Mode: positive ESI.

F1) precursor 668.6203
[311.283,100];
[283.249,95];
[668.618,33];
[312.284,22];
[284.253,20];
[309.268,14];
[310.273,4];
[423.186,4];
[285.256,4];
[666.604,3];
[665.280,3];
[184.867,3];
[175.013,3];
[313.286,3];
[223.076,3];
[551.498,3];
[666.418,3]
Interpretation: Ion formula probably C41H82NO5+. The call may need more than this one scan. It comes off at 481 s.

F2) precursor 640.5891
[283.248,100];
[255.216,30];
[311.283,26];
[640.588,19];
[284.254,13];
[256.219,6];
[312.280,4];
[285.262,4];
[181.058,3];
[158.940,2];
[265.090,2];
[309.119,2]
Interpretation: Ion formula probably C39H78NO5+. It comes off at 482 s.

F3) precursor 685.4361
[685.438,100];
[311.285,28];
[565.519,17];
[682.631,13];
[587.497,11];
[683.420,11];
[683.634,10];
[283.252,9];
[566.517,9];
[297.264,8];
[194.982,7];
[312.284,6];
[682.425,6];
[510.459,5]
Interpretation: Ion formula probably C42H63NaO4P+. This ion alone may not settle the call. It comes off at 482 s.

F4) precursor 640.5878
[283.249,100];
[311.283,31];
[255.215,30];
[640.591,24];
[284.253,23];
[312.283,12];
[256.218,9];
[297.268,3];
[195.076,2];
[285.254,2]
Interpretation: Ion formula probably C39H78NO5+. It comes off at 483 s.

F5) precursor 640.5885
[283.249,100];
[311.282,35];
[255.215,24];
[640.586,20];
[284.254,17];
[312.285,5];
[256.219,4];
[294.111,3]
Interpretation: Ion formula probably C39H78NO5+. It comes off at 491 s.

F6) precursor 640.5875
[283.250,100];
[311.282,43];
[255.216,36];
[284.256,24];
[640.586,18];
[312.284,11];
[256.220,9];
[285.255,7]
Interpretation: Ion formula probably C39H78NO5+. Confidence 0.69. It comes off at 493 s.

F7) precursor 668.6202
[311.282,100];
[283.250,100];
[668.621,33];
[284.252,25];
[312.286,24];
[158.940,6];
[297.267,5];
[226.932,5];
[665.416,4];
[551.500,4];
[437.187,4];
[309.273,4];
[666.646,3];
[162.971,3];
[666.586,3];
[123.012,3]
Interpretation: Ion formula probably C41H82NO5+. The call may need more than this one scan. Confidence 0.71. It comes off at 493 s.

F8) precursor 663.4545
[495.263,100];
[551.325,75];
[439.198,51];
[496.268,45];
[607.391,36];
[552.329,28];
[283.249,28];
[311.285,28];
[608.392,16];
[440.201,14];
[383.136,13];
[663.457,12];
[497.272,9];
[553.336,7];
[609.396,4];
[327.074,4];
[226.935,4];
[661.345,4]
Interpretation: Composition C42H64O4P+; not identified further. This scan alone may not settle the call. It comes off at 497 s.

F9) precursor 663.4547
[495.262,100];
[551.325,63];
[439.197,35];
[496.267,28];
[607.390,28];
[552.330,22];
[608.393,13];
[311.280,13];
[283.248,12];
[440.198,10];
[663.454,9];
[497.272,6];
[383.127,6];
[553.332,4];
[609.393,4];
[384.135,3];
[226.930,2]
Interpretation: Composition C42H64O4P+; not identified further. This scan alone may not settle the call. It comes off at 499 s.

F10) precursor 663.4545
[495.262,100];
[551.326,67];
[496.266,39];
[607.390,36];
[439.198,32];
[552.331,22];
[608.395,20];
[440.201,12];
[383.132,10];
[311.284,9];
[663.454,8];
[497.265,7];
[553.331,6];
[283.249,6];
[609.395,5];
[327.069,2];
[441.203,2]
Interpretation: Composition C42H64O4P+; not identified further. This scan alone may not settle the call. It comes off at 501 s.

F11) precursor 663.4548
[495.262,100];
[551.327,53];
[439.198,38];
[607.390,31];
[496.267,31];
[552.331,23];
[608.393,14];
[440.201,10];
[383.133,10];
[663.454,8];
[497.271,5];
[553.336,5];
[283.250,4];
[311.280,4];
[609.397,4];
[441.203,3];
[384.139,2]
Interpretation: Composition C42H64O4P+; not identified further. This scan alone may not settle the call. It comes off at 504 s.

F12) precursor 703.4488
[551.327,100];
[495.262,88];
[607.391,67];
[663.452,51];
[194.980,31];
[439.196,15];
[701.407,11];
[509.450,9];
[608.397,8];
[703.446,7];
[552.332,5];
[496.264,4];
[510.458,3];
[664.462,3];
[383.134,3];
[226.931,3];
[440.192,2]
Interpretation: Ion formula probably C42H65NaO5P+. Confidence 0.87. It comes off at 506 s.
Peak formulas, by exact mass: 495.262 C28H41NaO4P+; 703.446 C42H65NaO5P+ precursor

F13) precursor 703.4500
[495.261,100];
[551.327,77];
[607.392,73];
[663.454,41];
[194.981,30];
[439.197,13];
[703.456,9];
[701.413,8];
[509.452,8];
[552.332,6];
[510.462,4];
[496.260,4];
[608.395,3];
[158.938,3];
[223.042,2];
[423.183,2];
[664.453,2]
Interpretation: Ion formula probably C42H65NaO5P+. Confidence 0.87. It comes off at 508 s.
Peak formulas, by exact mass: 607.392 C38H56O4P+; 663.454 C42H64O4P+

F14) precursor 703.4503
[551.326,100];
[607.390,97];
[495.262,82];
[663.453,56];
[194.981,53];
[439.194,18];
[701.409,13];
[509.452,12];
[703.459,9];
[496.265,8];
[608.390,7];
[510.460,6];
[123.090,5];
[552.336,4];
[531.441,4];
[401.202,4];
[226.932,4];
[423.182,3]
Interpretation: Ion formula probably C42H65NaO5P+. Confidence 0.87. It comes off at 509 s.
Peak formulas, by exact mass: 495.262 C28H41NaO4P+; 551.326 C32H49NaO4P+

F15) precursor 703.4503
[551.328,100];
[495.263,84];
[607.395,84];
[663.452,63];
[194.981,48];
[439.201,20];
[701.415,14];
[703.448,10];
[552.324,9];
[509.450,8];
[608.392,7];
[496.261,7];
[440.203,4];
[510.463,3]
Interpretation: Ion formula probably C42H65NaO5P+. Confidence 0.87. It comes off at 511 s.
Peak formulas, by exact mass: 194.981 C6H5NaO4P+; 439.201 C24H33NaO4P+; 495.263 C28H41NaO4P+; 551.328 C34H48O4P+; 703.448 C42H65NaO5P+ precursor

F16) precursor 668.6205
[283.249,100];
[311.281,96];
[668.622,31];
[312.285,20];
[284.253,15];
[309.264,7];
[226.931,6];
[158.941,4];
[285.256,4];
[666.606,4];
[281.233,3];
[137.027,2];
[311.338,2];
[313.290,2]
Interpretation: Ion formula probably C41H82NO5+. The call may need more than this one scan. It comes off at 534 s.

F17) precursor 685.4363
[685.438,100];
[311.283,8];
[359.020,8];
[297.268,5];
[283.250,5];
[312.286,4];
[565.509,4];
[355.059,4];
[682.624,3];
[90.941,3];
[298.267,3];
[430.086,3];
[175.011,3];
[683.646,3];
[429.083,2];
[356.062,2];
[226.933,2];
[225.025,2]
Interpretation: Ion formula probably C42H63NaO4P+. This ion alone may not settle the call. It comes off at 535 s.

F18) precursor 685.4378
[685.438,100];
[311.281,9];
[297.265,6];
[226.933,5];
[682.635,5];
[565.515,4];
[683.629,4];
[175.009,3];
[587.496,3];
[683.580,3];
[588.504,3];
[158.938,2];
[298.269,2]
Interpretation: Ion formula probably C42H63NaO4P+. This ion alone may not settle the call. It comes off at 538 s.

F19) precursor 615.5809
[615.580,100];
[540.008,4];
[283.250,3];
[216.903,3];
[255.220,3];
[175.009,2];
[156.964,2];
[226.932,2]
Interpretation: Reads as inorganic or metal-containing ion. This scan alone may not settle the call. Confidence 0.78. It comes off at 542 s.

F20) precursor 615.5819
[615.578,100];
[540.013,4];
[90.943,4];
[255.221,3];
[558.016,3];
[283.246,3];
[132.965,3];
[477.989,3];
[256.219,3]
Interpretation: Reads as inorganic or metal-containing ion. This scan alone may not settle the call. Confidence 0.77. It comes off at 544 s.

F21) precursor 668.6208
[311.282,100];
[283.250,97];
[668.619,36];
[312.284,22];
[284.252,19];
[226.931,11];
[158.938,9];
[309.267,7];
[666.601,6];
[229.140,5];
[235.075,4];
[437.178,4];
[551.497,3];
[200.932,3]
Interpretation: Ion formula probably C41H82NO5+. The call may need more than this one scan. Confidence 0.54. It comes off at 545 s.

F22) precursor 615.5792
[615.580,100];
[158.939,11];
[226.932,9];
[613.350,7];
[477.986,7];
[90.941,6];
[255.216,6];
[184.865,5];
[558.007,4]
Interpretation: Reads as inorganic or metal-containing ion. Confidence 0.65. It comes off at 547 s.

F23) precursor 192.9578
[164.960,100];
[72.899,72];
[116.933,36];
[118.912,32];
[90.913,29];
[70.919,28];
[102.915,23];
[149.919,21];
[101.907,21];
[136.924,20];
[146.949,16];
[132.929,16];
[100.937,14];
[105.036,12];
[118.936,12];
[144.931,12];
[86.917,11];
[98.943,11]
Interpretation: Reads as inorganic or metal-containing ion. Confidence 0.80. It comes off at 567 s.

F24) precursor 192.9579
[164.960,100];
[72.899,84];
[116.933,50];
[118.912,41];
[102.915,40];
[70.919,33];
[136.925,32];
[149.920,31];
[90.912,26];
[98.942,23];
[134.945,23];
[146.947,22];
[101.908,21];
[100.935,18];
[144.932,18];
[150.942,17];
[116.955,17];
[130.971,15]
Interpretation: Reads as inorganic or metal-containing ion. Confidence 0.80. It comes off at 569 s.

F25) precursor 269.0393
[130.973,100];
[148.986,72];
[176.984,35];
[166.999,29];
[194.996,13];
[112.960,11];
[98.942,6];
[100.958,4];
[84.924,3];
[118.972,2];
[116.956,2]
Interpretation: Reads as inorganic or metal-containing ion. Confidence 0.80. It comes off at 571 s.

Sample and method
Organism: Staphylococcus sp.
Instrument: impact HD
Preparation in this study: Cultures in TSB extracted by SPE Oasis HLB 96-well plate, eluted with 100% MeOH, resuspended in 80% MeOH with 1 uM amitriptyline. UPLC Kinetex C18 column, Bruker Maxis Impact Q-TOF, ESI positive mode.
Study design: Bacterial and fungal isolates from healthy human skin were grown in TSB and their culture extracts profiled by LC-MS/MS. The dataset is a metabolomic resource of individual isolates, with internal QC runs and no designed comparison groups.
Extract: SPE HLB, 100% MeOH elution
Setting: human skin isolate
Medium: TSB
Material: culture extract of skin isolate
Data set: Human Skin Microbiome Isolates
Accession: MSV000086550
